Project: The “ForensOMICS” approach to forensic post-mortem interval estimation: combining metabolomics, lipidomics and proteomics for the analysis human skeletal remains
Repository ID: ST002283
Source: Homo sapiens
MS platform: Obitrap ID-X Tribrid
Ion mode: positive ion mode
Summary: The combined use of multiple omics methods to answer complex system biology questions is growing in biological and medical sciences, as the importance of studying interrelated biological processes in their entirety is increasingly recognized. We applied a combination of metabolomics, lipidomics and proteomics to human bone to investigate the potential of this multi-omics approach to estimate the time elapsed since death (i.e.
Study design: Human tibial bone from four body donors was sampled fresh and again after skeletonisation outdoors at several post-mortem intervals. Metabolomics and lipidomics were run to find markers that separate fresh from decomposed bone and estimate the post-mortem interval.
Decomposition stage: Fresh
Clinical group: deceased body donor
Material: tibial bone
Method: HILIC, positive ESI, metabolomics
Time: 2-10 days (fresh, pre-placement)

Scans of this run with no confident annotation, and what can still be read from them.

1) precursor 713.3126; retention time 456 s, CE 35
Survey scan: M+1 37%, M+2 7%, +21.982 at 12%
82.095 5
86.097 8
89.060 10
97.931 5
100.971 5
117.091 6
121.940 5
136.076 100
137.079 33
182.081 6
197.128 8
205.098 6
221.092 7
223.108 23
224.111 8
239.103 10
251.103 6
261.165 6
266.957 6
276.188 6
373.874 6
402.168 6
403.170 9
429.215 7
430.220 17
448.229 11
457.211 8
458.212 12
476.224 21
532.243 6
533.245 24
Formula: undetermined. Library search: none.

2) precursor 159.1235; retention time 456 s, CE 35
70.065 27 C4H8N+ loss of C2H7N3O
83.038 26
86.948 23
100.075 100 C5H10NO+ loss of CH5N3
113.107 45
146.085 30
Best ion formula, uncertain: C6H15N4O+. The spectrum may be mixed.
Candidates for C6H14N4O [M+H]+, with the chance of each: 2-[(4S)-4-amino-5-oxopentyl]guanidine, N=C(N)NCCCC(N)C=O, p=20%; 2-(2-methoxybutylideneamino)guanidine, CCC(C=NN=C(N)N)OC, p=3%; something else, p=77%

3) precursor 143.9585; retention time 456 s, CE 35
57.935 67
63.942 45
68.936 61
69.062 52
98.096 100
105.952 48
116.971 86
Likely inorganic or metal-containing ion. This scan alone may not settle the call.
